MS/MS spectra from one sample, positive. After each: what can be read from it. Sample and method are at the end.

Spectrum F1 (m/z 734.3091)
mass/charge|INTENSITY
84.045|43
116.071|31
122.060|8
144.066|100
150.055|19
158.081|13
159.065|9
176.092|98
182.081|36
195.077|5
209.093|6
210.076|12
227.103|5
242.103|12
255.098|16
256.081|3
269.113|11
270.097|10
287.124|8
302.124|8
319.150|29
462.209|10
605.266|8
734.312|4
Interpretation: Small ions: 159.065 C7H11O4+, 158.081 C7H12NO3+, 144.066 C6H10NO3+, 122.060 C7H8NO+, 116.071 C5H10NO2+, 84.045 C4H6NO+. Possible markers: 84.045 (glutamate or glutamine fragment). RT 4.3 min.

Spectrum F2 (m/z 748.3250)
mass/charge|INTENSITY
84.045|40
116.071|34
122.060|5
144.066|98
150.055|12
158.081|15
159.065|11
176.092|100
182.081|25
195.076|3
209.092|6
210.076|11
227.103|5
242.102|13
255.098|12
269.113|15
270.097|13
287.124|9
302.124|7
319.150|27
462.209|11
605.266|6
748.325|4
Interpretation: Small ions: 159.065 C7H11O4+, 158.081 C7H12NO3+, 144.066 C6H10NO3+, 116.071 C5H10NO2+, 84.045 C4H6NO+. Possible markers: 84.045 (glutamate or glutamine fragment). RT 4.3 min.

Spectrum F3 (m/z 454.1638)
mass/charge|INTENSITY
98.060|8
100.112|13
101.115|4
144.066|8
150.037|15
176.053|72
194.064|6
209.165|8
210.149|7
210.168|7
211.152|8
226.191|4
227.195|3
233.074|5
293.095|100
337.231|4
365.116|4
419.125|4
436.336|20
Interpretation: Tentative formulas, best first: C20H28N3O7S+, score 0.70. Top candidate: [M+H]+ of C20H27N3O7S. If C20H28N3O7S+: main product ions: 293.095 C14H17N2O3S+, 233.074 C12H13N2OS+, 211.152 C13H23S+, 210.149 C12H20NO2+, 209.165 C12H21N2O+, 194.064 C10H12NOS+, 176.053 C10H10NS+, 150.037 C8H8NS+, 144.066 C6H10NO3+, 100.112 C6H14N+, 98.060 C5H8NO+. RT 4.7 min.

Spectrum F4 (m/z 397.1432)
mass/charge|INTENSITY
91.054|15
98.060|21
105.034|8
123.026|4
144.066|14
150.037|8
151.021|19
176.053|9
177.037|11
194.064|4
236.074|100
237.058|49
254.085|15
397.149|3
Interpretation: Small ions: 144.066 C6H10NO3+, 98.060 C5H8NO+, 91.054 C7H7+. Tentative formulas, best first: C18H25N2O6S+, score 0.26. RT 5.0 min.

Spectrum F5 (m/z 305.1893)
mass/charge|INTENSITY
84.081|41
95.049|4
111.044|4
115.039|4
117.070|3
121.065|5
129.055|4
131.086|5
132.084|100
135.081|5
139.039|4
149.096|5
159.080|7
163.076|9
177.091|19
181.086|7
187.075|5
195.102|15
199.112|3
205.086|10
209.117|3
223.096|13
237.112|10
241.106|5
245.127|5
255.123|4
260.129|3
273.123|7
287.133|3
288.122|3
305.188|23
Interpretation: Small ions: 135.081 C9H11O+, 84.081 C5H10N+. Possible markers: 84.081 (lysine or pipecolate immonium). RT 5.0 min.

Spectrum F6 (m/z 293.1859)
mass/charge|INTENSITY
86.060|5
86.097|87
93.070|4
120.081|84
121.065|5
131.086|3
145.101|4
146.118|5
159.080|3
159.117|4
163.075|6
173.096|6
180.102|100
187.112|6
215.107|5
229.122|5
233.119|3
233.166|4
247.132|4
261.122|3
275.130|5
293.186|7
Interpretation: Tentatively COC(=O)C(Cc1ccccc1)NC(=O)C(N)CC(C)C or a related isomer (C16H24N2O3, [M+H]+). Class: Carboxylic acids and derivatives. Confidence 0.52. RT 5.3 min.
Peaks:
86.060 C4H8NO+
86.097 C5H12N+
120.081 C8H10N+
121.065 C8H9O+
145.101 C11H13+
146.118 C7H16NO2+
163.075 C10H11O2+
173.096 C12H13O+
180.102 C10H14NO2+
187.112 C13H15O+
215.107 C14H15O2+ (loss of C2H10N2O)
229.122 C15H17O2+ (loss of CH8N2O)
293.186 precursor
Ranked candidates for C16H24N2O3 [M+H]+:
COC(=O)C(Cc1ccccc1)NC(=O)C(N)CC(C)C 39%
other 61%

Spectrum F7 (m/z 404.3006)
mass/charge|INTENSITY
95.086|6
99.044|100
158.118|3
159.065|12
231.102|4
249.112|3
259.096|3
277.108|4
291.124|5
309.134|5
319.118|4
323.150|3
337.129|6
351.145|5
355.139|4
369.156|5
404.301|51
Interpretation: Small ions: 159.065 C7H11O4+, 99.044 C5H7O2+, 95.086 C7H11+. Tentative formulas, best first: C21H42NO6+, score 0.40. RT 5.9 min.

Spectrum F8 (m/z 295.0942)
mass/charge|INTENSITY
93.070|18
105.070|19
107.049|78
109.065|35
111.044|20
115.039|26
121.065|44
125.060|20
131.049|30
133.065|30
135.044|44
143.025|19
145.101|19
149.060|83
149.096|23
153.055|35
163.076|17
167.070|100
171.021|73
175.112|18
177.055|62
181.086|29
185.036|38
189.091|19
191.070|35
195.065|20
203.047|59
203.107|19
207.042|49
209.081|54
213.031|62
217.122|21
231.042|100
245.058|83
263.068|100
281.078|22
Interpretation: Reads as calcium adduct ion (CaC9H21NO7+). Confidence 0.56. RT 5.9 min.

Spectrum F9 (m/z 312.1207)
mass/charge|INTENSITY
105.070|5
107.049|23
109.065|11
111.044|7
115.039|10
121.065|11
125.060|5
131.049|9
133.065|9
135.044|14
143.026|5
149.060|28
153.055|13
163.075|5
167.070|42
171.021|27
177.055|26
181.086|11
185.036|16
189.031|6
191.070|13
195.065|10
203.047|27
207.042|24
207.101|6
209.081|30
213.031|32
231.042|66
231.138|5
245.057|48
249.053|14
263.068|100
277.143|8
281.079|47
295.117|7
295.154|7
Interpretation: Mass differences fit CH5N to 281.079. Small ions: 167.070 C9H11O3+, 153.055 C8H9O3+, 125.060 C7H9O2+, 121.065 C8H9O+, 115.039 C5H7O3+, 111.044 C6H7O2+, 109.065 C7H9O+, 107.049 C7H7O+, 105.070 C8H9+. Tentative formulas, best first: C16H19NNaO4+, score 0.47; C11H23NO7P+, score 0.11. RT 5.9 min.

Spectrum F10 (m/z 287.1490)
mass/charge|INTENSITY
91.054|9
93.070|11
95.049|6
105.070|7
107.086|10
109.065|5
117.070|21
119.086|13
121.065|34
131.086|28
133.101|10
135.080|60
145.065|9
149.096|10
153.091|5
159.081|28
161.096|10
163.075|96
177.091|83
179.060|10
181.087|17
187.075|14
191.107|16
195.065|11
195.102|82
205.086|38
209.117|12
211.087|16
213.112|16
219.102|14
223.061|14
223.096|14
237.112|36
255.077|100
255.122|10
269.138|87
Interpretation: Ion C14H23O6+, likely [M+H]+ of C14H22O6; structure open. Confidence 0.99. RT 6.3 min.
Peaks:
91.054 C7H7+
93.070 C7H9+
95.049 C6H7O+
105.070 C8H9+
107.086 C8H11+
109.065 C7H9O+
117.070 C9H9+
119.086 C9H11+
121.065 C8H9O+
131.086 C10H11+
133.101 C10H13+
135.080 C9H11O+
145.065 C10H9O+
149.096 C10H13O+
153.091 C9H13O2+
159.081 C11H11O+
161.096 C11H13O+
177.091 C11H13O2+
187.075 C12H11O2+
191.107 C12H15O2+ (loss of C2H8O4)
195.102 C11H15O3+ (loss of C3H8O3)
205.086 C12H13O3+ (loss of C2H10O3)
209.117 C12H17O3+ (loss of C2H6O3)
213.112 C11H17O4+ (loss of C3H6O2)
219.102 C13H15O3+ (loss of CH8O3)
223.096 C12H15O4+ (loss of C2H8O2)
237.112 C13H17O4+ (loss of CH6O2)
255.122 C13H19O5+ (loss of CH4O)
269.138 C14H21O5+ (loss of H2O)

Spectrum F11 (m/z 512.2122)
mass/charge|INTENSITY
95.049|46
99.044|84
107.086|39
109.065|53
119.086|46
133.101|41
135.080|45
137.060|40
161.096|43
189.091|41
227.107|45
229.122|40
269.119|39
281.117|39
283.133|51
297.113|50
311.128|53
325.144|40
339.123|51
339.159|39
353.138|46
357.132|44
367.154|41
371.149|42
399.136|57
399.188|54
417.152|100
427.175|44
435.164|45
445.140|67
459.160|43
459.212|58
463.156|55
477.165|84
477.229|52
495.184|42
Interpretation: Ion formula C24H34NO11+; adduct and structure open. A better scan would help confirm this. RT 6.6 min.

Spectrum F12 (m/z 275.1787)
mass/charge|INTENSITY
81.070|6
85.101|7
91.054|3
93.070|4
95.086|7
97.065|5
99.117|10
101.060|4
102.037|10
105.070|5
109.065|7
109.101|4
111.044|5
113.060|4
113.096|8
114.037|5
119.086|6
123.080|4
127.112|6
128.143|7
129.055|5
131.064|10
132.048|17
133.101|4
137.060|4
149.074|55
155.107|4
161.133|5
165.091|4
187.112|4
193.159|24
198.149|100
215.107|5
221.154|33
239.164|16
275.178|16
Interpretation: Small ions: 161.133 C12H17+, 128.143 C8H18N+, 127.112 C8H15O+, 119.086 C9H11+, 113.096 C7H13O+, 99.117 C7H15+, 97.065 C6H9O+, 95.086 C7H11+, 85.101 C6H13+, 81.070 C6H9+. RT 6.7 min.

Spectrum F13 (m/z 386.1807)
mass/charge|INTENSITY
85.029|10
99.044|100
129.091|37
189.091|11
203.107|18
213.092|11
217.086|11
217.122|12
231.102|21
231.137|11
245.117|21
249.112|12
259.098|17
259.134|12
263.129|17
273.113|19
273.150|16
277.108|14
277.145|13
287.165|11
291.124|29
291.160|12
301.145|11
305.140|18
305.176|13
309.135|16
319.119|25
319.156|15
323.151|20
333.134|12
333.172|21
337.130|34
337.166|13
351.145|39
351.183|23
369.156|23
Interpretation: Ion C18H28NO8+, likely [M+NH4]+ of C18H24O8; structure open. RT 6.8 min.

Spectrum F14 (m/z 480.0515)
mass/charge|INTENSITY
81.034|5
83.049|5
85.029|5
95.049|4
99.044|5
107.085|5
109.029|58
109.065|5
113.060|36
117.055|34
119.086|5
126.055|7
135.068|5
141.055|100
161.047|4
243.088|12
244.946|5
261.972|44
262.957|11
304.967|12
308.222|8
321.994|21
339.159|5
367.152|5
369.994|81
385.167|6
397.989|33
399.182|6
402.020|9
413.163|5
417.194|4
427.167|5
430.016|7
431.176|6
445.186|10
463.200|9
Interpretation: Small ions: 141.055 C7H9O3+, 126.055 C6H8NO2+, 117.055 C5H9O3+, 113.060 C6H9O2+, 109.029 C6H5O2+, 85.029 C4H5O2+. RT 6.9 min.

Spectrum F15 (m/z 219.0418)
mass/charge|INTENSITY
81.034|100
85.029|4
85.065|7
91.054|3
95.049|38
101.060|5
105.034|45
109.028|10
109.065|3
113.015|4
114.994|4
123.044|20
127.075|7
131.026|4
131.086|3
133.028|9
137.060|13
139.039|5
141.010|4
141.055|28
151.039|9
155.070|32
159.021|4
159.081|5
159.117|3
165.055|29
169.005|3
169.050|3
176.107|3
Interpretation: Best ion formula, uncertain: C9H12ClO4+. Confidence 0.77. RT 6.9 min.
Peaks:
81.034 C5H5O+
85.065 C5H9O+
95.049 C6H7O+
101.060 C5H9O2+
105.034 C7H5O+
109.028 C6H5O2+
114.994 C5H4ClO+
123.044 C7H7O2+ (loss of C2H5ClO2)
127.075 C7H11O2+ (loss of C2HClO2)
133.028 C8H5O2+ (loss of CH7ClO2)
137.060 C8H9O2+ (loss of CH3ClO2)
139.039 C7H7O3+ (loss of C2H5ClO)
141.010 C7H6ClO+ (loss of C2H6O3)
141.055 C7H9O3+ (loss of C2H3ClO)
151.039 C8H7O3+ (loss of CH5ClO)
155.070 C8H11O3+ (loss of CHClO)
165.055 C9H9O3+ (loss of H3ClO)

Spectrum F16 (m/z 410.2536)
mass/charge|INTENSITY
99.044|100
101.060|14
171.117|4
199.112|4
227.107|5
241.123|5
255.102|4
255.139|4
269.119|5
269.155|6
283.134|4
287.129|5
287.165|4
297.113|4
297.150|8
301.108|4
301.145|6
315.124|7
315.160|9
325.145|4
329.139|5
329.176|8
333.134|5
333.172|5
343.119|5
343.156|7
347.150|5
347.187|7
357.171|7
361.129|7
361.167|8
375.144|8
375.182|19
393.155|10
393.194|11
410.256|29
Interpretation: Best ion formula, uncertain: C22H36NO6+. Confidence 0.84. RT 7.1 min.
Peaks:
99.044 C5H7O2+
101.060 C5H9O2+
315.160 C19H23O4+ (loss of C3H13NO2)
410.256 precursor

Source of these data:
Source given for the study: environmental samples
Mass spectrometer: Q Exactive
Study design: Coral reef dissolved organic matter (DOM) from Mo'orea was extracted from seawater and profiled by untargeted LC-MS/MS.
Method: Q Exactive LC-MS/MS, PPL extract
Material: seawater DOM (PPL extract)
Setting: coral reef, Mo'orea
Study: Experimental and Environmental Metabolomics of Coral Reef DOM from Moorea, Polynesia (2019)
